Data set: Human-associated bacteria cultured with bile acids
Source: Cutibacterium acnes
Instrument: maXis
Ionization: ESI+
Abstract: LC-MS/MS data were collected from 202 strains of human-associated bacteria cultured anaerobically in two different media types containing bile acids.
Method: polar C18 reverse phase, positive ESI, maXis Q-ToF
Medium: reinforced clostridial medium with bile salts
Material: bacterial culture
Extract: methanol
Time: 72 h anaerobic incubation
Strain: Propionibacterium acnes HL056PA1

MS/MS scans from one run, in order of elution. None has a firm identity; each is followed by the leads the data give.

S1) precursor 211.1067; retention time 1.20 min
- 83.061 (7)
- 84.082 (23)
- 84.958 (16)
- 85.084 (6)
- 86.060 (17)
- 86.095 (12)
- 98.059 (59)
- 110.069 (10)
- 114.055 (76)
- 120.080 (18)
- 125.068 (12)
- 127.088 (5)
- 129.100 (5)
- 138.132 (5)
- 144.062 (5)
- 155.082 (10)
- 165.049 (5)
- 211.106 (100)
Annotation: Low-mass fragments fit 114.055 C5H8NO2+, 86.060 C4H8NO+, 83.061 C4H7N2+.

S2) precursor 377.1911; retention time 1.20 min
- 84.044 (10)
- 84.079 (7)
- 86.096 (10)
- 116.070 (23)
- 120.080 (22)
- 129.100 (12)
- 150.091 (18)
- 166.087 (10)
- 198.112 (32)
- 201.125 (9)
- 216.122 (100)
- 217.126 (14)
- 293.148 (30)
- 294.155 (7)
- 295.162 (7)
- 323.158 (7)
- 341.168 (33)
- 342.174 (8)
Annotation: C16H29N2O8+; most likely C16H28N2O8 as [M+H]+. No structure assigned.

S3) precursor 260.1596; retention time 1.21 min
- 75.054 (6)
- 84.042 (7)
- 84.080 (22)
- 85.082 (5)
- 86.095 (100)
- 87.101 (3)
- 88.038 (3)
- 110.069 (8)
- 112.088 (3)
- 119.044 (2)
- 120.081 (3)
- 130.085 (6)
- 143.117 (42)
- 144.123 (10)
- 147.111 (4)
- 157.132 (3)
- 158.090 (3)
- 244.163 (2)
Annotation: Composition C11H22N3O4+; not identified further. This scan alone may not settle the call.

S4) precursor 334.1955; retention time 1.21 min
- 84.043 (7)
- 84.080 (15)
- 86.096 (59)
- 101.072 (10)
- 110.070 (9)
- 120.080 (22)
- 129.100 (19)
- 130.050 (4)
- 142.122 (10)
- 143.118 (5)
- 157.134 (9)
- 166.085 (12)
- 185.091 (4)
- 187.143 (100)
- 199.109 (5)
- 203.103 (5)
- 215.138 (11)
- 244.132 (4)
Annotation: C14H28N3O6+; most likely C14H27N3O6 as [M+H]+. No structure assigned.

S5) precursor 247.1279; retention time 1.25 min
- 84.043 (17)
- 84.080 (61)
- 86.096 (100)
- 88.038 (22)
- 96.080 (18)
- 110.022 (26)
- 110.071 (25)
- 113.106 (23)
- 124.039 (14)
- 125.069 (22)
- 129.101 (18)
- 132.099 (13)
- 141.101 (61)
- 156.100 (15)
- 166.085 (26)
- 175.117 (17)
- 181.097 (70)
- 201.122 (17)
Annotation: [M+H]+ of C10H18N2O5; probably aspartylleucine, CC(C)CC(NC(=O)C(N)CC(=O)O)C(=O)O or a near isomer. Likely class: Carboxylic acids and derivatives. Estimated probability 0.78.
Peak assignments: m/z 201.122 C9H17N2O3+ (CH2O2 lost) | m/z 181.097 C9H13N2O2+ (CH6O3 lost) | m/z 166.085 C9H12NO2+ (CH7NO3 lost) | m/z 141.101 C7H13N2O+ | m/z 124.039 C6H6NO2+ | m/z 96.080 C6H10N+ | m/z 86.096 C5H12N+ | m/z 84.080 C5H10N+ | m/z 84.043 C4H6NO+
Possible structures for C10H18N2O5 [M+H]+ (probability): aspartylleucine, CC(C)CC(NC(=O)C(N)CC(=O)O)C(=O)O: 0.36 | Asp-Ile, CCC(C)C(NC(=O)C(N)CC(=O)O)C(=O)O: 0.04 | other: 0.60

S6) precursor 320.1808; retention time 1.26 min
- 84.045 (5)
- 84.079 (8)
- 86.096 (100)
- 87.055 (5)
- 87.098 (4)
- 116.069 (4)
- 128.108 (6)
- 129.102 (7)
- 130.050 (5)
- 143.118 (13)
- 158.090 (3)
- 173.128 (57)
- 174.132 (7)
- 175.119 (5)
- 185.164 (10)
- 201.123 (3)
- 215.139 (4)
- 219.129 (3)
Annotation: C13H26N3O6+; most likely C13H25N3O6 as [M+H]+. No structure assigned. Estimated probability 0.77.
Peak assignments: m/z 185.164 C10H21N2O+ | m/z 173.128 C8H17N2O2+ | m/z 143.118 C7H15N2O+ | m/z 130.050 C5H8NO3+ | m/z 129.102 C6H13N2O+ | m/z 128.108 C7H14NO+ | m/z 87.055 C3H7N2O+ | m/z 86.096 C5H12N+ | m/z 84.045 C4H6NO+

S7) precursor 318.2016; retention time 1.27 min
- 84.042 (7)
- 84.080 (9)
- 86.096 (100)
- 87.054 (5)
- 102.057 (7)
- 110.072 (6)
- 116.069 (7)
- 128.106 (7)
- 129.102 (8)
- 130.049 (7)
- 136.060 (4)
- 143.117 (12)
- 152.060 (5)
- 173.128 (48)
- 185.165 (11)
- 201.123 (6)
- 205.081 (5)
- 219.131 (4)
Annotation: C14H28N3O5+; most likely C14H27N3O5 as [M+H]+. No structure assigned. Estimated probability 0.87.
Peak assignments: m/z 205.081 C7H13N2O5+ | m/z 201.123 C9H17N2O3+ | m/z 185.165 C10H21N2O+ | m/z 173.128 C8H17N2O2+ | m/z 130.049 C5H8NO3+ | m/z 129.102 C6H13N2O+ | m/z 128.106 C7H14NO+ | m/z 87.054 C3H7N2O+ | m/z 86.096 C5H12N+ | m/z 84.080 C5H10N+
Possible structures for C14H27N3O5 [M+H]+ (probability): Val-Leu-Ser, CC(C)CC(NC(=O)C(N)C(C)C)C(=O)NC(CO)C(=O)O: 0.07 | Leu-Ser-Val, CC(C)CC(N)C(=O)NC(CO)C(=O)NC(C(=O)O)C(C)C: 0.04 | Ser-Leu-Val, CC(C)CC(NC(=O)C(N)CO)C(=O)NC(C(=O)O)C(C)C: 0.04 | Val-Ile-Ser, CCC(C)C(NC(=O)C(N)C(C)C)C(=O)NC(CO)C(=O)O: 0.03 | other: 0.82

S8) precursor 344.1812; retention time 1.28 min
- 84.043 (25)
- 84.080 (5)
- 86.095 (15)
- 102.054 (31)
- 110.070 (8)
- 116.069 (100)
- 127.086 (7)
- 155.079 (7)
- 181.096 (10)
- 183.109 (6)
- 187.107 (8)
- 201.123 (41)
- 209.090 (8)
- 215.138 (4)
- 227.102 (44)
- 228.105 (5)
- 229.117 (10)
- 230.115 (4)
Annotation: Composition C15H26N3O6+; not identified further. This scan alone may not settle the call.

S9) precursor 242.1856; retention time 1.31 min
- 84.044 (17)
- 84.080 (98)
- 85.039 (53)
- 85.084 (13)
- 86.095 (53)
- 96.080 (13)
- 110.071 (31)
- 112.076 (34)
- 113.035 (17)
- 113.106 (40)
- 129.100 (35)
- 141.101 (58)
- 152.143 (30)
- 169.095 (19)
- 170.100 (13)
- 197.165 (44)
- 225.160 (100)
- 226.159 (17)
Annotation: Composition C12H24N3O2+; not identified further. This scan alone may not settle the call.

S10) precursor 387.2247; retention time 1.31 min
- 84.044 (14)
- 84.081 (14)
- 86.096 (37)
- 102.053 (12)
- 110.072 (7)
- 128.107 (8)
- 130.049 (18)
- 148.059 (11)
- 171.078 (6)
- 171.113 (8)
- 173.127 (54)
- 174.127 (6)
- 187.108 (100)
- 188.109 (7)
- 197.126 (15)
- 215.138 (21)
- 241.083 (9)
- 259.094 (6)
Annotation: Best ion formula, uncertain: C17H31N4O6+. Estimated probability 0.67.
Peak assignments: m/z 259.094 C10H15N2O6+ | m/z 215.138 C10H19N2O3+ | m/z 187.108 C8H15N2O3+ | m/z 173.127 C8H17N2O2+ | m/z 171.113 C8H15N2O2+ | m/z 130.049 C5H8NO3+ | m/z 128.107 C7H14NO+ | m/z 110.072 C5H8N3+ | m/z 86.096 C5H12N+ | m/z 84.081 C5H10N+ | m/z 84.044 C4H6NO+

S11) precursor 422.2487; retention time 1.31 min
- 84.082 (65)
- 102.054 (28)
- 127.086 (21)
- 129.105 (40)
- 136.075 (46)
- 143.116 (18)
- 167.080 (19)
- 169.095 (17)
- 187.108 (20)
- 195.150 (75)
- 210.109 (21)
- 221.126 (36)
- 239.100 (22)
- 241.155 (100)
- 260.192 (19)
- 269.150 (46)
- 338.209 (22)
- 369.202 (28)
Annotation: C18H36N3O8+; most likely C18H35N3O8 as [M+H]+. No structure assigned. This scan alone may not settle the call. Estimated probability 0.74.
Peak assignments: m/z 369.202 C18H29N2O6+ (2 H2O + NH3 lost) | m/z 338.209 C17H28N3O4+ (CH8O4 lost) | m/z 241.155 C12H21N2O3+ | m/z 195.150 C11H19N2O+ | m/z 187.108 C8H15N2O3+ | m/z 136.075 C8H10NO+ | m/z 84.082 C5H10N+

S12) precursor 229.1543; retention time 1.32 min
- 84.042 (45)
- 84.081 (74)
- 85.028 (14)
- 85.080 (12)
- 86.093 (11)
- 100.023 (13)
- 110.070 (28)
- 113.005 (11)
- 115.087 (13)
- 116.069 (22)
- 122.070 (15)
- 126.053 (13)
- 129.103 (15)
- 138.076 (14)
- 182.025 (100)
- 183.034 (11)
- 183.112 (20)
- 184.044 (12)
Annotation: Best ion formula, uncertain: C11H21N2O3+. Much of the strong signal is not assigned to this ion.

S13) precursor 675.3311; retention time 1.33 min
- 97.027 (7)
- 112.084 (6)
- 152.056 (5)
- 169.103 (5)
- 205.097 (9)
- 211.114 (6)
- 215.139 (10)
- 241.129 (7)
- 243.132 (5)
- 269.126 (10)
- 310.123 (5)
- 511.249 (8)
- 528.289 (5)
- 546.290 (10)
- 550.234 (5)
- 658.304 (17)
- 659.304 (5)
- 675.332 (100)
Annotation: C27H47N8O12+; most likely C27H46N8O12 as [M+H]+. No structure assigned. This scan alone may not settle the call. Estimated probability 0.80.
Peak assignments: m/z 675.332 C27H47N8O12+ precursor | m/z 658.304 C27H44N7O12+ (NH3 lost) | m/z 550.234 C21H36N5O12+ | m/z 269.126 C12H13N8+ | m/z 215.139 C10H19N2O3+ | m/z 205.097 C11H13N2O2+ | m/z 152.056 C5H6N5O+ | m/z 97.027 C3H3N3O+•
Possible structures for C27H46N8O12 [M+H]+ (probability): CC(C)CC(NC(=O)C(CCC(=O)O)NC(=O)C(N)CCCN=C(N)N)C(=O)NC(CCC(=O)O)C(=O)NC(CCC(=O)O)C(=O)O: 0.12 | CCC(C)C(NC(=O)C(CCC(=O)O)NC(=O)C(N)CCCNC(=N)N)C(=O)NC(CCC(=O)O)C(=O)NC(CCC(=O)O)C(=O)O (in silico): 0.03 | other: 0.85

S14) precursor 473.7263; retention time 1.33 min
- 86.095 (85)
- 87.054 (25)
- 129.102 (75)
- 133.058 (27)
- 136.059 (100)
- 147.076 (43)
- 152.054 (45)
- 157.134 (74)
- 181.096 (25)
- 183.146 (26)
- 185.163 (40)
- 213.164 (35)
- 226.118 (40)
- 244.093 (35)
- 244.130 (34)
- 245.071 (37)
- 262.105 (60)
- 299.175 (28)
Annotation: Low-mass fragments fit 147.076 C5H11N2O3+, 87.054 C3H7N2O+.

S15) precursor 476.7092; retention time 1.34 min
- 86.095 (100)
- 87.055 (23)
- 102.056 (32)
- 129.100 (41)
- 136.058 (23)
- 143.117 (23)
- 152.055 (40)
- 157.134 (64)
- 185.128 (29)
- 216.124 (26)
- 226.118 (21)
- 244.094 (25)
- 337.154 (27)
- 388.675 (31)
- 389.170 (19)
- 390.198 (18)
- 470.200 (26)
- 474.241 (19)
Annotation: Low-mass fragments fit 157.134 C8H17N2O+, 87.055 C3H7N2O+.

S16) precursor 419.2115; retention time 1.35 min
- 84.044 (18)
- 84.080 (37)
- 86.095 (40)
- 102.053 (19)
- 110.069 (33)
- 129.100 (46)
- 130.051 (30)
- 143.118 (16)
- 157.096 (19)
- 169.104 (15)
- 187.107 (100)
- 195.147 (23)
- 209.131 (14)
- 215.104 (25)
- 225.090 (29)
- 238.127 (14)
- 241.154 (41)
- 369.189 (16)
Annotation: Low-mass fragments fit 143.118 C7H15N2O+, 84.080 C5H10N+, 84.044 C4H6NO+.

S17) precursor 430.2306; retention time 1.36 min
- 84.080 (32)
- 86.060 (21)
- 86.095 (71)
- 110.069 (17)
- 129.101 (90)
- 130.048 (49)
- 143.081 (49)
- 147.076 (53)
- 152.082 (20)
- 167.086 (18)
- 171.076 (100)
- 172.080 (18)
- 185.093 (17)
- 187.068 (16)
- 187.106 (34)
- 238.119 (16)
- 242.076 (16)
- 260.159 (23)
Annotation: C18H32N5O7+; most likely C18H31N5O7 as [M+H]+. No structure assigned. This scan alone may not settle the call. Estimated probability 0.92.
Peak assignments: m/z 242.076 C9H12N3O5+ | m/z 238.119 C11H16N3O3+ | m/z 185.093 C8H13N2O3+ | m/z 171.076 C7H11N2O3+ | m/z 167.086 C13H11+ | m/z 152.082 C7H10N3O+ | m/z 147.076 C5H11N2O3+ | m/z 143.081 C6H11N2O2+ | m/z 86.060 C4H8NO+ | m/z 84.080 C5H10N+

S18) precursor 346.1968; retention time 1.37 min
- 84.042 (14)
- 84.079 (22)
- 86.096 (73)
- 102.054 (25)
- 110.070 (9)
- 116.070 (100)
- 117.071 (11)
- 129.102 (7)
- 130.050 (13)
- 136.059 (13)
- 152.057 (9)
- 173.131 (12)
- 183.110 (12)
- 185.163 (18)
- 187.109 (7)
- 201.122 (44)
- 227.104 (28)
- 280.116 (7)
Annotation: C15H28N3O6+; most likely C15H27N3O6 as [M+H]+. No structure assigned. This scan alone may not settle the call. Estimated probability 0.92.
Peak assignments: m/z 227.104 C10H15N2O4+ | m/z 130.050 C5H8NO3+ | m/z 129.102 C6H13N2O+ | m/z 116.070 C5H10NO2+ | m/z 102.054 C4H8NO2+ | m/z 86.096 C5H12N+

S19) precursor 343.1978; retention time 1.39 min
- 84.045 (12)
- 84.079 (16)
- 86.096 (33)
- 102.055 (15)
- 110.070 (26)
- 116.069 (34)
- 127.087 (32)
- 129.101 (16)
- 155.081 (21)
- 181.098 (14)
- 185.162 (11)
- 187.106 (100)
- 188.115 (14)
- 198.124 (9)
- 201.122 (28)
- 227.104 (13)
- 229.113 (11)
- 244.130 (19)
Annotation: C15H27N4O5+; most likely C15H26N4O5 as [M+H]+. No structure assigned. Estimated probability 0.73.
Peak assignments: m/z 244.130 C10H18N3O4+ (C5H9NO lost) | m/z 227.104 C10H15N2O4+ | m/z 201.122 C9H17N2O3+ | m/z 198.124 C9H16N3O2+ | m/z 181.098 C9H13N2O2+ | m/z 155.081 C7H11N2O2+ | m/z 127.087 C6H11N2O+ | m/z 110.070 C5H8N3+ | m/z 102.055 C4H8NO2+ | m/z 86.096 C5H12N+ | m/z 84.045 C4H6NO+

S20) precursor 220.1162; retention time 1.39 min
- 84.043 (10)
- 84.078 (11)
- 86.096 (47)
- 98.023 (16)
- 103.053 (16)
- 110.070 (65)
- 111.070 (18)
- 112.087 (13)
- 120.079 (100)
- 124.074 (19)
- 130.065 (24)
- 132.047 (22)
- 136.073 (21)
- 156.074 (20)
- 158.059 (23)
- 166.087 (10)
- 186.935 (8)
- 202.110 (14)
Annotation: Low-mass fragments fit 130.065 C9H8N+, 86.096 C5H12N+.

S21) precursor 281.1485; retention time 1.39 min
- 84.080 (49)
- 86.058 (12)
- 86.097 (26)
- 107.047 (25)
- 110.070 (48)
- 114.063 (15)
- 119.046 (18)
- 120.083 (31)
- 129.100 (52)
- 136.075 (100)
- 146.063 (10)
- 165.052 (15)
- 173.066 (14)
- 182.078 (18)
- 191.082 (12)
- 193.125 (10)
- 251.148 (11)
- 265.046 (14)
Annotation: Composition C14H21N2O4+; not identified further. This scan alone may not settle the call.

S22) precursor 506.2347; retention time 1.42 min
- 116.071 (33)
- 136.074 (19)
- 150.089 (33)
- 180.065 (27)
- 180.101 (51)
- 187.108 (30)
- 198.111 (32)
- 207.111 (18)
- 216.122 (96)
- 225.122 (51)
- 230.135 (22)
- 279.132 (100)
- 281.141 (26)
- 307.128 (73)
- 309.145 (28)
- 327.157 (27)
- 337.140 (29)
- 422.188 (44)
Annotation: C21H36N3O11+; most likely C21H35N3O11 as [M+H]+. No structure assigned. Estimated probability 0.70.
Peak assignments: m/z 422.188 C17H30N2O10+• | m/z 327.157 C15H23N2O6+ | m/z 309.145 C15H21N2O5+ | m/z 281.141 C18H19NO2+• | m/z 225.122 C11H17N2O3+ | m/z 187.108 C8H15N2O3+ | m/z 180.101 C10H14NO2+ | m/z 180.065 C9H10NO3+ | m/z 116.071 C5H10NO2+
Possible structures for C21H35N3O11 [M+H]+ (probability): CC(C)C(NCC(=O)C(O)C(O)C(O)CO)C(=O)NC(CCC(=O)O)C(=O)N1CCCC1C(=O)O (in silico): 0.13 | other: 0.87

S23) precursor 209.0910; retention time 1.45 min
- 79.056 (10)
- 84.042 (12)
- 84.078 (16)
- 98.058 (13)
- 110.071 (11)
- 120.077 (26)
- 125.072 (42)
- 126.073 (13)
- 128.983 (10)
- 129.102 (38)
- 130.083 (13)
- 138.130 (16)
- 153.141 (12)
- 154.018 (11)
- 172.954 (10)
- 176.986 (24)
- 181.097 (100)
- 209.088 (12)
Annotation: Best ion formula, uncertain: C10H13N2O3+. This scan alone may not settle the call.

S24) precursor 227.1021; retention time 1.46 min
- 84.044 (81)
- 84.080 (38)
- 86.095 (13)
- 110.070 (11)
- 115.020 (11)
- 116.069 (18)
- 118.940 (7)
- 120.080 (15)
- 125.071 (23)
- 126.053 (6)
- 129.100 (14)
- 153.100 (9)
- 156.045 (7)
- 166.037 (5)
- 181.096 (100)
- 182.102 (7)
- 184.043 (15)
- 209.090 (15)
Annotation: Composition C10H15N2O4+; not identified further. Likely class: Carboxylic acids and derivatives. This scan alone may not settle the call. Estimated probability 0.97.
Peak assignments: m/z 181.096 C9H13N2O2+ (CH2O2 lost) | m/z 156.045 C10H6NO+ (H9NO3 lost) | m/z 125.071 C6H9N2O+ | m/z 84.080 C5H10N+ | m/z 84.044 C4H6NO+

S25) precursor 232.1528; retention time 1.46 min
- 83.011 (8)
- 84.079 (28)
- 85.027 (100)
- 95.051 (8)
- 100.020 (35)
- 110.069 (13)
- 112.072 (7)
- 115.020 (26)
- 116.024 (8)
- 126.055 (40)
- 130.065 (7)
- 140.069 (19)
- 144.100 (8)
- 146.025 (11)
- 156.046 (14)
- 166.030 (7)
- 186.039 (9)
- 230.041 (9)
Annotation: Composition C11H22NO4+; not identified further. This scan alone may not settle the call.
